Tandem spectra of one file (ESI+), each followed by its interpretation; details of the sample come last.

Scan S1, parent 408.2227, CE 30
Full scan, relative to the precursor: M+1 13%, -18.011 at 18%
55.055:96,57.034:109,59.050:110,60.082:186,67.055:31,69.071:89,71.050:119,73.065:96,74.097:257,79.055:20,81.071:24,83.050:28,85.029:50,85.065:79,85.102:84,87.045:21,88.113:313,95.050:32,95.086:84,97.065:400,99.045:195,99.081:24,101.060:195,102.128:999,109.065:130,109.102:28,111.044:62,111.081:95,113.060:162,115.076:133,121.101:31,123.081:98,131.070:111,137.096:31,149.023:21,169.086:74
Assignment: Ion formula probably C18H34NO9+. It comes off at 2.5 min.
Peak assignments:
m/z 169.086 C9H13O3+
m/z 131.070 C6H11O3+
m/z 123.081 C8H11O+
m/z 115.076 C6H11O2+
m/z 113.060 C6H9O2+
m/z 111.081 C7H11O+
m/z 111.044 C6H7O2+
m/z 109.065 C7H9O+
m/z 101.060 C5H9O2+
m/z 99.045 C5H7O2+
m/z 97.065 C6H9O+
m/z 95.086 C7H11+
m/z 85.102 C6H13+
m/z 85.065 C5H9O+
m/z 85.029 C4H5O2+
m/z 73.065 C4H9O+
m/z 71.050 C4H7O+
m/z 69.071 C5H9+
m/z 59.050 C3H7O+
m/z 57.034 C3H5O+
m/z 55.055 C4H7+

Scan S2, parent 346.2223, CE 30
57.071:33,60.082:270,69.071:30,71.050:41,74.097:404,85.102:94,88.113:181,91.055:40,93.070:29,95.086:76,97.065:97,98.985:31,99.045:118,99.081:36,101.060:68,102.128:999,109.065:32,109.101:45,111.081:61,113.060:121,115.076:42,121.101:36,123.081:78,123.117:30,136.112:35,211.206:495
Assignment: Ion formula probably C17H32NO6+. The spectrum may be mixed. It comes off at 2.5 min.
Peak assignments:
m/z 211.206 C14H27O+ (C3H5NO5 lost)
m/z 123.081 C8H11O+
m/z 115.076 C6H11O2+
m/z 113.060 C6H9O2+
m/z 111.081 C7H11O+
m/z 109.101 C8H13+
m/z 101.060 C5H9O2+
m/z 99.045 C5H7O2+
m/z 97.065 C6H9O+
m/z 95.086 C7H11+
m/z 85.102 C6H13+
m/z 71.050 C4H7O+

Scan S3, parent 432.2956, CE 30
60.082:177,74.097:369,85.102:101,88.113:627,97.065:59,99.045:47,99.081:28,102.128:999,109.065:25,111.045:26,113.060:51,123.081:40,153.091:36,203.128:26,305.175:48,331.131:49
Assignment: Ion formula probably C22H42NO7+. The spectrum may be mixed. It comes off at 2.5 min.
Peak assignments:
m/z 113.060 C6H9O2+
m/z 99.045 C5H7O2+
m/z 97.065 C6H9O+
m/z 85.102 C6H13+

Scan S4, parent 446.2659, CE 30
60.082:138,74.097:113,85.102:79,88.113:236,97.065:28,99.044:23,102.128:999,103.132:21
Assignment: By mass alone: 102.128 C6H16N+, 88.113 C5H14N+, 85.102 C6H13+, 74.097 C4H12N+, 60.082 C3H10N+. Ranked ion formulas (unconfirmed): C22H41NO6P+ (96% of fragment height); C24H36N3O5+ (92% of fragment height). It comes off at 2.5 min.

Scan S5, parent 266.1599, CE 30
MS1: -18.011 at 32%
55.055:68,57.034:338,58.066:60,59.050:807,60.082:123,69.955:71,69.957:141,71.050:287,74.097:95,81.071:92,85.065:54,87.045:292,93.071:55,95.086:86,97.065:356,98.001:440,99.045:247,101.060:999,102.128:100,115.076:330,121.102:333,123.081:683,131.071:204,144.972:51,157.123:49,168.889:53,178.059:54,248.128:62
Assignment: Likely formula C11H20O6 ([M+NH4]+, ion C11H24NO6+). It comes off at 2.5 min.
Peak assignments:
m/z 157.123 C9H17O2+ (C2H7NO4 lost)
m/z 131.071 C6H11O3+ (C5H13NO3 lost)
m/z 123.081 C8H11O+ (C3H13NO5 lost)
m/z 121.102 C9H13+ (C2H11NO6 lost)
m/z 115.076 C6H11O2+ (C5H13NO4 lost)
m/z 101.060 C5H9O2+ (C6H15NO4 lost)
m/z 99.045 C5H7O2+ (C6H17NO4 lost)
m/z 98.001 C4H2O3+•
m/z 97.065 C6H9O+ (C5H15NO5 lost)
m/z 95.086 C7H11+ (C4H13NO6 lost)
m/z 93.071 C7H9+ (C4H15NO6 lost)
m/z 87.045 C4H7O2+ (C7H17NO4 lost)
m/z 85.065 C5H9O+ (C6H15NO5 lost)
m/z 81.071 C6H9+ (C5H15NO6 lost)
m/z 71.050 C4H7O+ (C7H17NO5 lost)
m/z 59.050 C3H7O+
m/z 57.034 C3H5O+
m/z 55.055 C4H7+

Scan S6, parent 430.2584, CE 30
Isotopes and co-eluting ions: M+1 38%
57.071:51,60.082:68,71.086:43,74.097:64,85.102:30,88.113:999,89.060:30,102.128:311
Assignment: Ranked ion formulas (unconfirmed): C25H36NO5+ (100% of fragment height). If C25H36NO5+: peaks explained: 102.128 C6H16N+, 88.113 C5H14N+, 74.097 C4H12N+, 71.086 C5H11+, 60.082 C3H10N+, 57.071 C4H9+. It comes off at 2.6 min.

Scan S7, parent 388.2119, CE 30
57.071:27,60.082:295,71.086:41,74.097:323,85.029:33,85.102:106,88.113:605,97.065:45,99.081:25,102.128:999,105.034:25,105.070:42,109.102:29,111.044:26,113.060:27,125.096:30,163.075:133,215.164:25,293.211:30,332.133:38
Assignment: Ion formula probably C22H30NO5+. The spectrum may be mixed. It comes off at 2.6 min.
Peak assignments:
m/z 163.075 C10H11O2+
m/z 105.070 C8H9+
m/z 102.128 C6H16N+
m/z 97.065 C6H9O+
m/z 88.113 C5H14N+
m/z 85.102 C6H13+
m/z 74.097 C4H12N+
m/z 71.086 C5H11+
m/z 60.082 C3H10N+

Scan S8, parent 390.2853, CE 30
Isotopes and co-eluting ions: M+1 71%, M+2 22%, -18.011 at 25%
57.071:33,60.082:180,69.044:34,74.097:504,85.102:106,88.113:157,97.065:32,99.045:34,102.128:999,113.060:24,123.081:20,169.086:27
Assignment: By mass alone: 102.128 C6H16N+, 88.113 C5H14N+, 85.102 C6H13+, 74.097 C4H12N+, 60.082 C3H10N+. It comes off at 2.6 min.

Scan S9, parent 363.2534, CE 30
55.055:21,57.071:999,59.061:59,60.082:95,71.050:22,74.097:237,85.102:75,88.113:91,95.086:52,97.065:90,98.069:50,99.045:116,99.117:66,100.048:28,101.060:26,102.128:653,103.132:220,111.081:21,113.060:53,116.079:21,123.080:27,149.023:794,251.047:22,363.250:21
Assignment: Ion formula probably C22H35O4+. This ion alone may not settle the call. The spectrum may be mixed. It comes off at 2.7 min.
Peak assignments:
m/z 363.250 C22H35O4+ precursor
m/z 149.023 C8H5O3+
m/z 113.060 C6H9O2+
m/z 99.117 C7H15+
m/z 99.045 C5H7O2+
m/z 97.065 C6H9O+
m/z 95.086 C7H11+
m/z 85.102 C6H13+
m/z 57.071 C4H9+

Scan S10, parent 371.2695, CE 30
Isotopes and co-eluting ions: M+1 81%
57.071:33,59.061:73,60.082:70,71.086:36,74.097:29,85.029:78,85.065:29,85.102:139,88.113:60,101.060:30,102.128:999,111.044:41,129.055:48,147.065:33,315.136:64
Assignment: By mass alone: 102.128 C6H16N+, 88.113 C5H14N+, 85.102 C6H13+, 85.029 C4H5O2+, 60.082 C3H10N+, 59.061 C2H7N2+. It comes off at 2.7 min.

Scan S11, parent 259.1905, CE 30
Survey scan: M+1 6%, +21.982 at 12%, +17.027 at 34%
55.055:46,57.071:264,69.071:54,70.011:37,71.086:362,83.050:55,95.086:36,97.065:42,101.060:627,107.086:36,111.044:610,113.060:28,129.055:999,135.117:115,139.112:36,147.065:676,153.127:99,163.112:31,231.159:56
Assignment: Likely Mono(2-ethylhexyl) adipate, CCCCC(CC)COC(=O)CCCCC(=O)O or a close isomer (C14H26O4, [M+H]+). Likely class: Fatty Acyls. It comes off at 2.8 min.
Candidates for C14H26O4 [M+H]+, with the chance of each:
40% Mono(2-ethylhexyl) adipate, CCCCC(CC)COC(=O)CCCCC(=O)O
4% Diisobutyl adipate, CC(C)COC(=O)CCCCC(=O)OCC(C)C
56% not listed
Peak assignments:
m/z 231.159 C12H23O4+ (C2H4 lost)
m/z 153.127 C10H17O+ (C4H10O3 lost)
m/z 147.065 C6H11O4+ (C8H16 lost)
m/z 135.117 C10H15+ (C4H12O4 lost)
m/z 129.055 C6H9O3+ (C8H18O lost)
m/z 111.044 C6H7O2+ (C8H20O2 lost)
m/z 101.060 C5H9O2+ (C9H18O2 lost)
m/z 97.065 C6H9O+ (C8H18O3 lost)
m/z 83.050 C5H7O+ (C9H20O3 lost)
m/z 71.086 C5H11+ (C9H16O4 lost)
m/z 69.071 C5H9+ (C9H18O4 lost)
m/z 57.071 C4H9+
m/z 55.055 C4H7+

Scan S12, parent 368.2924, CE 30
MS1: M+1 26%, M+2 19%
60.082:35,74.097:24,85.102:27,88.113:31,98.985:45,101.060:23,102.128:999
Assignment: By mass alone: 102.128 C6H16N+. Ranked ion formulas (unconfirmed): C18H43NO4P+ (100% of fragment height). It comes off at 2.8 min.

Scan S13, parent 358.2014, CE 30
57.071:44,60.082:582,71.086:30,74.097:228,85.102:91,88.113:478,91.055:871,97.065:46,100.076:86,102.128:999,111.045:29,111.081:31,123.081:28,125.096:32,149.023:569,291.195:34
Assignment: Ion formula probably C21H28NO4+. The spectrum may be mixed. It comes off at 2.8 min.
Peak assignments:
m/z 149.023 C8H5O3+
m/z 102.128 C6H16N+
m/z 100.076 C5H10NO+
m/z 97.065 C6H9O+
m/z 91.055 C7H7+
m/z 88.113 C5H14N+
m/z 85.102 C6H13+
m/z 74.097 C4H12N+
m/z 60.082 C3H10N+
m/z 57.071 C4H9+

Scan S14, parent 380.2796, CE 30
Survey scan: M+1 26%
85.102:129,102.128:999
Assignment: Ion formula probably C22H38NO4+. It comes off at 2.8 min.
Peak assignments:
m/z 102.128 C6H16N+
m/z 85.102 C6H13+

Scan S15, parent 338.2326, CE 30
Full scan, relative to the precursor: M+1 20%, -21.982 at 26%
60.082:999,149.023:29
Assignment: Ion formula probably C19H32NO4+. It comes off at 2.8 min.
Peak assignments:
m/z 60.082 C3H10N+

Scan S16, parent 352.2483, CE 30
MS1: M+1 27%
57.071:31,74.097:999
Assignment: Ion formula probably C20H34NO4+. It comes off at 2.8 min.
Peak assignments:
m/z 74.097 C4H12N+

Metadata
Organism: Homo sapiens
Mass spectrometer: Thermo Q Exactive Orbitrap
Extract: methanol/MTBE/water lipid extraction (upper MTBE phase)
Strain: MiaPaCa-2
Material: pancreatic cancer cells
Run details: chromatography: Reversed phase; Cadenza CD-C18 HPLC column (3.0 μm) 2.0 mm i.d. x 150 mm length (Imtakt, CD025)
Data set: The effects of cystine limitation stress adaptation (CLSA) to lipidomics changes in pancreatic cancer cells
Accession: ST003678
